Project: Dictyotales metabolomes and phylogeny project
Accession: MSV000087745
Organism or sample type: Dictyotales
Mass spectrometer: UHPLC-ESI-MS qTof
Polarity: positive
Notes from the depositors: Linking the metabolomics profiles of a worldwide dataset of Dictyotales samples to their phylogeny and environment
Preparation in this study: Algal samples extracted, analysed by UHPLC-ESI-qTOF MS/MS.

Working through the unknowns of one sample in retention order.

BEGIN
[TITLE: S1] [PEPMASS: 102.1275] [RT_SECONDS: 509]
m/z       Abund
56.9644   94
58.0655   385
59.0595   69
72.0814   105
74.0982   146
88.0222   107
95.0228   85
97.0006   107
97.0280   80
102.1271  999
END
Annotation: Ion formula C6H16N+; adduct and structure open. A better scan would help confirm this.

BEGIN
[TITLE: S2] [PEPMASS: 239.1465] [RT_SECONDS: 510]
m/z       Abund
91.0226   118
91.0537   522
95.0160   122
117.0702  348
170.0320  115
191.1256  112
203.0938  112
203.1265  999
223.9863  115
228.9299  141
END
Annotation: Losses from the precursor: 2 H2O to 203.1265. By mass alone: 91.0537 C7H7+. Commonly read as 91.0537 (benzyl or tropylium), though other structures fit.

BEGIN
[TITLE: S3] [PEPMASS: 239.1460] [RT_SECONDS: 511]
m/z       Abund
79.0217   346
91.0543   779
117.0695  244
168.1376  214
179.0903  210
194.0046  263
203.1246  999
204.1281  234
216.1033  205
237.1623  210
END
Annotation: Losses from the precursor: 2 H2O to 203.1246. By mass alone: 91.0543 C7H7+. Commonly read as 91.0543 (benzyl or tropylium), though other structures fit.

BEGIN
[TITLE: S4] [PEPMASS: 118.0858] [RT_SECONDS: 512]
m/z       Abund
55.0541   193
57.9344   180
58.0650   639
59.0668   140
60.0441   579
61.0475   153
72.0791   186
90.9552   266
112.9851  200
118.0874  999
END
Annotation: Ion formula C5H12NO2+; adduct and structure open.

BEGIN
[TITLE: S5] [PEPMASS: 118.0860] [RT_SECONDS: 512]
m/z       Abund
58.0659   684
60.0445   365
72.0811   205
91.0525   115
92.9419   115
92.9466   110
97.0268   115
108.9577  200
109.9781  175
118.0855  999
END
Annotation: Ion formula C5H12NO2+; adduct and structure open.

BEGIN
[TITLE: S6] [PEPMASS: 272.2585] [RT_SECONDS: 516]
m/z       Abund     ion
57.0705   77        C4H9+
58.0647   104       C3H8N+
84.9635   37
102.0547  29        C4H8NO2+
104.0713  291       C4H10NO2+
104.0866  43
115.0584  30
203.1335  43
238.8894  37
272.2583  999       precursor
END
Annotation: Ion C16H34NO2+, likely [M+H]+ of C16H33NO2; structure open. Confidence 0.73.
Structure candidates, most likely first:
2-(Dodecyldimethylammonio)acetate, CCCCCCCCCCCC[N+](C)(C)CC(=O)[O-] as [M+H]+ 32%
Dodecyl methacrylate, C=C(C)C(=O)OCCCCCCCCCCCC as [M+NH4]+ 8%
something else 60%

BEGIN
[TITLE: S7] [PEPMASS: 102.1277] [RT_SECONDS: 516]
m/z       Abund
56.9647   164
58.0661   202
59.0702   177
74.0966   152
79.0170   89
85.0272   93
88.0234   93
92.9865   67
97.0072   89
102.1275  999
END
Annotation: Ion formula C6H16N+; adduct and structure open. A better scan would help confirm this.

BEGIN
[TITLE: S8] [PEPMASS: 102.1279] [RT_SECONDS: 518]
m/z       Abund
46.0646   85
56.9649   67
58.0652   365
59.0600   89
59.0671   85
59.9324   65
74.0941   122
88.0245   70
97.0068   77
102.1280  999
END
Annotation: Ion formula C6H16N+; adduct and structure open. A better scan would help confirm this.

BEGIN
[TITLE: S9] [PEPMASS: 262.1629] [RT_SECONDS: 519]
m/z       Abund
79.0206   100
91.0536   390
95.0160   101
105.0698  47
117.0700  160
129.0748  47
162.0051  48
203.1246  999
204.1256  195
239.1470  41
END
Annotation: By mass alone: 117.0700 C9H9+, 91.0536 C7H7+. Commonly read as 91.0536 (benzyl or tropylium), though other structures fit.

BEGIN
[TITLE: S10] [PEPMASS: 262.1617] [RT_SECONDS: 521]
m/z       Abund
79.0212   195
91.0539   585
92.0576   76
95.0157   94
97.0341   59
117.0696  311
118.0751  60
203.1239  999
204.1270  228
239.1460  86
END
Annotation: By mass alone: 117.0696 C9H9+, 91.0539 C7H7+. Commonly read as 91.0539 (benzyl or tropylium), though other structures fit.

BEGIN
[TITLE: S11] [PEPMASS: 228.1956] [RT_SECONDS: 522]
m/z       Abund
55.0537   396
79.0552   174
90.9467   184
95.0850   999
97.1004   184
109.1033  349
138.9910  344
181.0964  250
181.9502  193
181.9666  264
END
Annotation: Ion formula C13H26NO2+; adduct and structure open. Some main peaks are unassigned, so the spectrum may be mixed.

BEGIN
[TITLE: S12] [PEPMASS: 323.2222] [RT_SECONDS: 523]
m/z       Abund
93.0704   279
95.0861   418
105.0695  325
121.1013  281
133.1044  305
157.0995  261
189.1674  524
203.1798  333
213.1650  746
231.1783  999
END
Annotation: Ion formula C19H31O4+; adduct and structure open. A better scan would help confirm this. Some main peaks are unassigned, so the spectrum may be mixed.

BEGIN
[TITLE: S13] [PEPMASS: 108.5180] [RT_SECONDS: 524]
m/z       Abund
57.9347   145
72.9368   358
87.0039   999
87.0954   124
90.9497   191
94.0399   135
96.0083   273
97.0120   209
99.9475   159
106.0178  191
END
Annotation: Unknown.

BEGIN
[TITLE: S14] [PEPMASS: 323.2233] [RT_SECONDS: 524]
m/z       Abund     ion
91.0547   629       C7H7+
95.0859   498       C7H11+
105.0690  601       C8H9+
119.0861  961       C9H11+
133.1012  619       C10H13+
143.0858  439       C11H11+
147.1163  622       C11H15+
189.1632  681       C14H21+
213.1632  802       C16H21+
231.1769  999
END
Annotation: Ion formula C19H31O4+; adduct and structure open. Confidence 1.00.

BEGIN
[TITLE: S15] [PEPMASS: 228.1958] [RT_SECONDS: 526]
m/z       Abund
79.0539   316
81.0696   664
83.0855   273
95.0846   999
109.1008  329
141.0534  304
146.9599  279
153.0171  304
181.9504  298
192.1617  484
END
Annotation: Ion formula probably C13H26NO2+. Some main peaks are unassigned, so the spectrum may be mixed.

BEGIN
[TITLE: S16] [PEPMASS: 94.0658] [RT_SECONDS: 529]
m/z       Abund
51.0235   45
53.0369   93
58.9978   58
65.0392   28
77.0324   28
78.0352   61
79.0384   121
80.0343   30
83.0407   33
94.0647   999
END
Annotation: By mass alone: 65.0392 C5H5+, 51.0235 C4H3+.

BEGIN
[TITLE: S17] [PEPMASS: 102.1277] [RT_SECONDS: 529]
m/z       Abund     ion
56.9649   201
58.0647   685       C3H8N+ (C3H8 lost)
59.0629   121
74.0960   305       C4H12N+ (C2H4 lost)
79.0173   75
80.0338   75
88.0254   96
97.0062   121
98.0069   150
102.1286  999       precursor
END
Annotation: Tentatively Triethylamine, CCN(CC)CC (C6H15N, [M+H]+). Confidence 0.66.
Structure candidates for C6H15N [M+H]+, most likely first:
Triethylamine, CCN(CC)CC 66%
something else 34%

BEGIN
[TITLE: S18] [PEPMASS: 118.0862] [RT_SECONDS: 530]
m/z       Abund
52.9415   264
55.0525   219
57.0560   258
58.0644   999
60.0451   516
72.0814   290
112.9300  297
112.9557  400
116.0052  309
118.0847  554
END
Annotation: Losses from the precursor: CH2O2 to 72.0814, C2H4O2 to 58.0644. By mass alone: 72.0814 C4H10N+, 60.0451 C2H6NO+, 58.0644 C3H8N+.

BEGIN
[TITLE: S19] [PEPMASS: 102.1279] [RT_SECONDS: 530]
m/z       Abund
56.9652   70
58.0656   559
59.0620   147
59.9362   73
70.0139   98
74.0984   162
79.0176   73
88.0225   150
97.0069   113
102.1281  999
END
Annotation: Ion formula C6H16N+; adduct and structure open. A better scan would help confirm this.

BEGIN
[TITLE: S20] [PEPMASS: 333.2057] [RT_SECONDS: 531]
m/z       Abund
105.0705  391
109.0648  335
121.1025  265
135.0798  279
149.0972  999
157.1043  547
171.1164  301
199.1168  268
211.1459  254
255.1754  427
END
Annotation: Ion formula C20H29O4+; adduct and structure open. A better scan would help confirm this.

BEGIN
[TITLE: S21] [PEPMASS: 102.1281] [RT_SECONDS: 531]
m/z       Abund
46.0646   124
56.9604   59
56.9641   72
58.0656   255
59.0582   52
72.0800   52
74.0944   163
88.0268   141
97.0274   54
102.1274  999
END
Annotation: Tentatively Triethylamine, CCN(CC)CC (C6H15N, [M+H]+).

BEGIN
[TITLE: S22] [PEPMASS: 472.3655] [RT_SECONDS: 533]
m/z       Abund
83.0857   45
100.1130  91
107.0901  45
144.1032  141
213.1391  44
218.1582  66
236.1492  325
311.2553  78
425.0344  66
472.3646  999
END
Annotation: By mass alone: 83.0857 C6H11+.

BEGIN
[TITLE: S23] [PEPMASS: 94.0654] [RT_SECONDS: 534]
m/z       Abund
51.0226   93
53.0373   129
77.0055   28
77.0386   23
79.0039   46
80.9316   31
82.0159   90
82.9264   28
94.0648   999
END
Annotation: Ion formula probably C6H8N+.

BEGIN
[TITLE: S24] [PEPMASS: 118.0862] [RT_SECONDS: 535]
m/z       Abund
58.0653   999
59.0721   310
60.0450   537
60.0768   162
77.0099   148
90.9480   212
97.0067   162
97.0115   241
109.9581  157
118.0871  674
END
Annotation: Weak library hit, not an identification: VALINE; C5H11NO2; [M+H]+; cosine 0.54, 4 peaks. Candidate ion formulas, none certain: C5H12NO2+ (27% of fragment height). Losses from the precursor: C2H4O2 to 58.0653. By mass alone: 60.0450 C2H6NO+, 58.0653 C3H8N+.

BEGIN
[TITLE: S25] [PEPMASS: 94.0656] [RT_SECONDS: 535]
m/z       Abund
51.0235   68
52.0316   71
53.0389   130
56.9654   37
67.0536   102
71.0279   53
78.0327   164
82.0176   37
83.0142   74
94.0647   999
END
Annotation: By mass alone: 67.0536 C5H7+, 53.0389 C4H5+, 51.0235 C4H3+.

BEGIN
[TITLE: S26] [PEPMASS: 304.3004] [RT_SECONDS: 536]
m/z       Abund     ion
58.0649   79        C3H8N+
81.0717   79
91.0545   999       C7H7+
143.0065  59
151.1142  66
154.0679  59
212.2357  295
238.9161  59
264.2966  84
304.2997  898       precursor
END
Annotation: Ion formula probably C21H38N+. Likely class: Benzene and substituted derivatives. Confidence 0.87.

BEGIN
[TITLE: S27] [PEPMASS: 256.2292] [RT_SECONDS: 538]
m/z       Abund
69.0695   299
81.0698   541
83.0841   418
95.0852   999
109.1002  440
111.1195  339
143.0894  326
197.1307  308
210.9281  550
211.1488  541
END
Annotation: No annotation.

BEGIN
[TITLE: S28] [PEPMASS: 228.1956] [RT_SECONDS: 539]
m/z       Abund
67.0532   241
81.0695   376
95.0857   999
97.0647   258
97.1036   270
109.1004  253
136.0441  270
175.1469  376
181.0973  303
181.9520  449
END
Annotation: Ion formula C13H26NO2+; adduct and structure open. Some main peaks are unassigned, so the spectrum may be mixed.

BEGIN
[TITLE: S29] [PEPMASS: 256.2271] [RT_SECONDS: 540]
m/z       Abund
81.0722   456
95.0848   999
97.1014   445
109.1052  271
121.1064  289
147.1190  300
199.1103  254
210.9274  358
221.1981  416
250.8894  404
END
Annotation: Ion formula C15H30NO2+; adduct and structure open. Some main peaks are unassigned, so the spectrum may be mixed.

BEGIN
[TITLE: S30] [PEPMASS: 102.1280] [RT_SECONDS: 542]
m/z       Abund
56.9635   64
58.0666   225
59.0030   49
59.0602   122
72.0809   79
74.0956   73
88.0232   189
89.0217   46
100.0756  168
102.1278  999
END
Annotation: Ion formula C6H16N+; adduct and structure open. A better scan would help confirm this.

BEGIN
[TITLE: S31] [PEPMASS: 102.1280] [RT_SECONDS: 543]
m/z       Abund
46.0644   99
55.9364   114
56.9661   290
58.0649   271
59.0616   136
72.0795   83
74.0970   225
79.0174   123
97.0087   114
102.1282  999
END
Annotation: Ion formula C6H16N+; adduct and structure open.

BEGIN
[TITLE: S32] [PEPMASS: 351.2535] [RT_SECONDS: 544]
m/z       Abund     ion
81.0699   659       C6H9+
91.0539   734       C7H7+
93.0697   619       C7H9+
95.0857   834       C7H11+
105.0702  999       C8H9+
121.1008  619       C9H13+
161.1328  571       C12H17+
175.1500  545
259.2043  579       C18H27O+ (C3H8O3 lost)
351.2520  919       precursor
END
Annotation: Ion C21H35O4+, likely [M+H]+ of C21H34O4; structure open. Confidence 0.75.

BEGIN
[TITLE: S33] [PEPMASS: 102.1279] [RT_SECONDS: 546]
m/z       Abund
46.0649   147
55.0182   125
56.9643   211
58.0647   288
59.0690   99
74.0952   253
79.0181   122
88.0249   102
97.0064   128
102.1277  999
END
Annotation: Ion formula C6H16N+; adduct and structure open. A better scan would help confirm this.

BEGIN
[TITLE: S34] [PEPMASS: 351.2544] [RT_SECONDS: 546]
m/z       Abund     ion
81.0692   476       C6H9+
91.0539   556       C7H7+
95.0843   499
105.0699  602       C8H9+
119.0850  471       C9H11+
121.1002  466
133.1007  532       C10H13+
161.1330  577       C12H17+
241.1967  488
259.2059  999       C18H27O+ (C3H8O3 lost)
END
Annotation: A weak lead: MG 18:4, C21H34O4, [M+H]+. Confidence 0.68.
